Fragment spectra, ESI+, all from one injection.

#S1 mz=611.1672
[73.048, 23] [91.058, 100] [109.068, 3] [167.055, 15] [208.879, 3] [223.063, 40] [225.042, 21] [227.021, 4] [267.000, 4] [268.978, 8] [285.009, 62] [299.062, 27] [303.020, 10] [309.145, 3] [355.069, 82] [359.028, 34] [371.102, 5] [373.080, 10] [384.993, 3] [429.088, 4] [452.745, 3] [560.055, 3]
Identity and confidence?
Likely siloxane background ion. Retention time: 2.1 min.

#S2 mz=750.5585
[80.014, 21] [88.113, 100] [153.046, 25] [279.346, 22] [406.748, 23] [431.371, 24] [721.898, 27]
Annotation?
Candidate ion formulas, none certain: C47H77NO4P+ 0.15. Retention time: 3.2 min.

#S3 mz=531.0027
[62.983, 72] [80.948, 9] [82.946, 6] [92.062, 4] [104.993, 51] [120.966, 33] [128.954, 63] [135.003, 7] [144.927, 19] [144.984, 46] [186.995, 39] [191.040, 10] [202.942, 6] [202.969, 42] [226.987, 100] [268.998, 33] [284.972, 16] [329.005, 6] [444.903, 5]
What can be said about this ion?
Likely inorganic or metal-containing ion. The spectrum may be mixed. Retention time: 0.3 min.

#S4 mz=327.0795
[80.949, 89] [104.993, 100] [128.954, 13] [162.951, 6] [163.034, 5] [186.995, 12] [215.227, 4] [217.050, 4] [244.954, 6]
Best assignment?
The ion is C11H16N2NaO8+. This scan alone may not settle the call. The spectrum may be mixed. Retention time: 0.2 min.

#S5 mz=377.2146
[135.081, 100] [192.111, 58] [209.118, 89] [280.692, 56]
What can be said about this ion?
Tentatively Bisphenol A (2,3-dihydroxypropyl) glycidyl ether, CC(C)(c1ccc(OCC(O)CO)cc1)c1ccc(OCC2CO2)cc1 (C21H26O5, [M+NH4]+). What was isolated is the M+1 isotope of that ion. Retention time: 2.3 min.

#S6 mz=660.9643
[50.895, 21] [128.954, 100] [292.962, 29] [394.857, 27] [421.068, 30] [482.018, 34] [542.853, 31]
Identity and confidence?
Likely inorganic or metal-containing ion. Retention time: 0.4 min.

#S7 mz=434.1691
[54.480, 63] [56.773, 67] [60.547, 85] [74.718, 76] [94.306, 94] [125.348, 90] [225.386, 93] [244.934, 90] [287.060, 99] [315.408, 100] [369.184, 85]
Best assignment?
Tentative composition C22H25N3NaO5+. Much of the strong signal is not assigned to this ion. Retention time: 1.4 min.

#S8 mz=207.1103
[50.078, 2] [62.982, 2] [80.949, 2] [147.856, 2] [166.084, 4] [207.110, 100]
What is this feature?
Tentative composition C9H16N2NaO2+. Retention time: 0.2 min.

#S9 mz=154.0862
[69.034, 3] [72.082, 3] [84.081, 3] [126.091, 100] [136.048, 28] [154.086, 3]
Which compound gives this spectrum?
Likely Levetiracetam acid, CCC(C(=O)O)N1CCCC1=O (C8H13NO3, [M+H-H2O]+). Retention time: 0.2 min.
Fragment ions: 126.091 C7H12NO+; 154.086 precursor
Candidates for C8H13NO3 [M+H-H2O]+, with the chance of each: Levetiracetam acid, CCC(C(=O)O)N1CCCC1=O 0.78; not listed 0.22

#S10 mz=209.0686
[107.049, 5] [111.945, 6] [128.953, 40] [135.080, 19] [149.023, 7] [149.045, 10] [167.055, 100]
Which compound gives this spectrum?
Likely siloxane background ion. Retention time: 0.4 min.

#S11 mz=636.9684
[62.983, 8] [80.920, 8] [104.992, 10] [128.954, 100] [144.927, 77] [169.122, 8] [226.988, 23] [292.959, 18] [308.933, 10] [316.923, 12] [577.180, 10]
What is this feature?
Likely inorganic or metal-containing ion. The spectrum may be mixed. Retention time: 0.4 min.

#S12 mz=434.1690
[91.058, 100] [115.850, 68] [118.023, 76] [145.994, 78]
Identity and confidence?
Tentative composition C22H23F3N3O3+. Much of the strong signal is not assigned to this ion. Retention time: 1.7 min.

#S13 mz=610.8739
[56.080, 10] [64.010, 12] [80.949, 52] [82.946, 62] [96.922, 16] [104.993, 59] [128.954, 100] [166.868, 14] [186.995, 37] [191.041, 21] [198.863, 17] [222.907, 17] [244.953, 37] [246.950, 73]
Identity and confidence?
Likely inorganic or metal-containing ion. The spectrum may be mixed. Retention time: 0.2 min.

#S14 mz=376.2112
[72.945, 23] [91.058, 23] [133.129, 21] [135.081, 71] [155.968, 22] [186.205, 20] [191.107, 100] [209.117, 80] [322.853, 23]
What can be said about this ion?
Likely Bisphenol A (2,3-dihydroxypropyl) glycidyl ether, CC(C)(c1ccc(OCC(O)CO)cc1)c1ccc(OCC2CO2)cc1 (C21H26O5, [M+NH4]+). This scan alone may not settle the call. Retention time: 2.3 min.
Fragment ions: 135.081 C9H11O+; 191.107 C12H15O2+; 209.117 C12H17O3+
Candidates for C21H26O5 [M+NH4]+, with the chance of each: Bisphenol A (2,3-dihydroxypropyl) glycidyl ether, CC(C)(c1ccc(OCC(O)CO)cc1)c1ccc(OCC2CO2)cc1 0.76; COC(O)COc1ccc(C(C)(C)c2ccc(OCC3CO3)cc2)cc1 0.10; not listed 0.14

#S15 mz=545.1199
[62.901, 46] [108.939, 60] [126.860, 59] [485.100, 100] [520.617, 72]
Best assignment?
Likely inorganic or metal-containing ion. Retention time: 1.9 min.

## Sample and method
Species: Homo sapiens
Mass spectrometer: Thermo Scientific Q Exactive Orbitrap
Study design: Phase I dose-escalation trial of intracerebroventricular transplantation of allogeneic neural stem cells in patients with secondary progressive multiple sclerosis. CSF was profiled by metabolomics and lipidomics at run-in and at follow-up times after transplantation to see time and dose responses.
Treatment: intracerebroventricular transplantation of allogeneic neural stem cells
Material: cerebrospinal fluid
Clinical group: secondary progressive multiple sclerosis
Method: lipidomics positive mode
Time: 12 months after transplantation
Title: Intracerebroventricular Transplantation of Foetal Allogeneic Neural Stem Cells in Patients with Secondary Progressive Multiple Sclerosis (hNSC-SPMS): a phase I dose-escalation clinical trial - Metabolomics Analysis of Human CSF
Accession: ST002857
